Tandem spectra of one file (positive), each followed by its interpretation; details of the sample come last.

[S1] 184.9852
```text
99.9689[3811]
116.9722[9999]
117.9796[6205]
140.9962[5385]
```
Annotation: Reads as inorganic or metal-containing ion. Estimated probability 0.65. It comes off at 4.5 min. Energy setting: 50.

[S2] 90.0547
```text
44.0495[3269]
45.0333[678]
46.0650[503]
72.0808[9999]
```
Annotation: Fragments: 45.0333 C2H5O+, 44.0495 C2H6N+. C3H8NO2+; most likely C3H7NO2 as [M+H]+. No structure assigned. The spectrum may be mixed. It comes off at 4.5 min. Energy setting: 50.

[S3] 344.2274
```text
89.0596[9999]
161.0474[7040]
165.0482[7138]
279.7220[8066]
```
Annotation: [M+NH4]+ of C14H30O8; best candidate, uncertain: heptaethylene glycol, OCCOCCOCCOCCOCCOCCOCCO. It comes off at 4.5 min. Energy setting: 50.

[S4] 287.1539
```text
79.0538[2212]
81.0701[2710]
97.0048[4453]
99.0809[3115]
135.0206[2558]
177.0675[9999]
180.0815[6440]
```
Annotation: By mass alone: 81.0701 C6H9+, 79.0538 C6H7+. The spectrum may be mixed. It comes off at 4.5 min. Energy setting: 50.

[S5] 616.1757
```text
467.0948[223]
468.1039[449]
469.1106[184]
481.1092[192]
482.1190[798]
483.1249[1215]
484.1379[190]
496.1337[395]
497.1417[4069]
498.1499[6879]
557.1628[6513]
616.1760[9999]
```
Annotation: Tentative formulas, best first: C24H36NNaO14P+ 0.29. It comes off at 4.5 min. Energy setting: 50.

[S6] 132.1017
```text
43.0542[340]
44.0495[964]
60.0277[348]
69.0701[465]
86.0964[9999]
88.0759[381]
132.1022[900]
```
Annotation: Fragments: 86.0964 C5H12N+, 69.0701 C5H9+, 44.0495 C2H6N+. Likely Leucine, CC(C)CC(N)C(=O)O or a close isomer (C6H13NO2, [M+H]+). Estimated probability 0.82. It comes off at 4.5 min. Energy setting: 50.
Structure candidates for C6H13NO2 [M+H]+, most likely first: Leucine, CC(C)CC(N)C(=O)O, p=82% | something else, p=18%

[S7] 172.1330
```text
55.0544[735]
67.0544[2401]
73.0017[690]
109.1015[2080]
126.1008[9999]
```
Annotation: Tentative composition C9H18NO2+. Some main peaks are unassigned, so the spectrum may be mixed. The spectrum may be mixed. It comes off at 4.5 min. Energy setting: 50.

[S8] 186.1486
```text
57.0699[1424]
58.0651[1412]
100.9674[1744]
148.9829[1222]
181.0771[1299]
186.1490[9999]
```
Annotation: Peaks explained: 58.0651 C3H8N+, 57.0699 C4H9+. Tentative composition C10H20NO2+. The spectrum may be mixed. It comes off at 4.5 min. Energy setting: 50.

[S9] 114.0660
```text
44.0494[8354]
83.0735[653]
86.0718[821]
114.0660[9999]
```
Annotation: Main product ions: 86.0718 C3H8N3+, 44.0494 C2H6N+. C4H8N3O+; most likely C4H7N3O as [M+H]+. No structure assigned. Estimated probability 0.78. It comes off at 4.5 min. Energy setting: 50.
Structure candidates for C4H7N3O [M+H]+, most likely first: Creatinine, CN1CC(=O)NC1=N, p=36% | something else, p=64%

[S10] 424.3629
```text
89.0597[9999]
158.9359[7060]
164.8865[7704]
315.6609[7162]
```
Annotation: Tentative composition C22H50NO6+. A better scan would help confirm this. Some main peaks are unassigned, so the spectrum may be mixed. It comes off at 4.5 min. Energy setting: 50.

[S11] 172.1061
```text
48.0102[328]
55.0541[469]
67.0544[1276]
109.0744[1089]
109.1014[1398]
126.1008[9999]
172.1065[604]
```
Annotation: Precursor loses CH2O2 to 126.1008. It comes off at 4.5 min. Energy setting: 50.

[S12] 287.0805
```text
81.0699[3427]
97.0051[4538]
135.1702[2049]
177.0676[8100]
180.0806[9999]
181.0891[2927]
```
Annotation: Main product ions: 177.0676 C7H14O3P+, 97.0051 CH6O3P+. Tentative composition C9H21O6P2+. Estimated probability 0.70. It comes off at 4.5 min. Energy setting: 50.
Structure candidates for C9H20O6P2 [M+H]+, most likely first: CCC1(COP(C)(=O)OC)COP(C)(=O)OC1, p=38% | something else, p=62%

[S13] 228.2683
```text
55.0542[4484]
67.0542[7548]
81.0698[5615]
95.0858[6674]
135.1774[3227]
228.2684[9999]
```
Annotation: The ion is C15H34N+. The spectrum may be mixed. It comes off at 4.5 min. Energy setting: 50.

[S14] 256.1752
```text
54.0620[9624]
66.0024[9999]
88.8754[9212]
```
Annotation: The ion is C10H26NO6+. Another ion of the same compound would help confirm this. Some main peaks are unassigned, so the spectrum may be mixed. It comes off at 4.5 min. Energy setting: 50.

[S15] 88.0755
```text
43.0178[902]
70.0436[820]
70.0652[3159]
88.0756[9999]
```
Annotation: Assigned ions: 70.0652 C4H8N+, 43.0178 C2H3O+. C4H10NO+; most likely C4H9NO as [M+H]+. No structure assigned. Estimated probability 0.82. It comes off at 4.5 min. Energy setting: 50.
Structure candidates for C4H9NO [M+H]+, most likely first: 2-(1-Aziridinyl)ethanol, OCCN1CC1, p=21% | something else, p=79%

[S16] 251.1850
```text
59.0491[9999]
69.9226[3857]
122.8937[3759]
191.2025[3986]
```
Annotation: Tentative composition C12H27O5+. It comes off at 4.5 min. Energy setting: 50.

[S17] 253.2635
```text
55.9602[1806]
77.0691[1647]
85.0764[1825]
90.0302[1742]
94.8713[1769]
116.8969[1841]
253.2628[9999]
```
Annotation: The ion is C16H33N2+. A better scan would help confirm this. It comes off at 4.5 min. Energy setting: 50.

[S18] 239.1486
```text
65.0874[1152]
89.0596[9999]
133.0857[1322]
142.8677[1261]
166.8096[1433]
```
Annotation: Fragment formulas: 133.0857 C6H13O3+, 89.0596 C4H9O2+. [M+H]+ of C10H22O6; best candidate, uncertain: pentaethylene glycol, OCCOCCOCCOCCOCCO. Estimated probability 0.60. It comes off at 4.6 min. Energy setting: 50.
Structure candidates for C10H22O6 [M+H]+, most likely first: pentaethylene glycol, OCCOCCOCCOCCOCCO, p=60% | something else, p=40%

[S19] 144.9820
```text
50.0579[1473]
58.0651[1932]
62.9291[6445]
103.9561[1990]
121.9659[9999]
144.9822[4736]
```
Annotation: Reads as inorganic or metal-containing ion. Estimated probability 0.65. It comes off at 4.6 min. Energy setting: 50.

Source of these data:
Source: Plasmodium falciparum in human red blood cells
Instrument: Thermo Orbitrap Exploris 240
Run details: health: infected; material: red blood cells; treatment: vehicle (DMSO); strain: PfD7-GFP; time: 8 h; chromatography: HILIC; Atlantis Premier BEH Z-HILIC (100 x 2.1mm, 1.7um)
Title: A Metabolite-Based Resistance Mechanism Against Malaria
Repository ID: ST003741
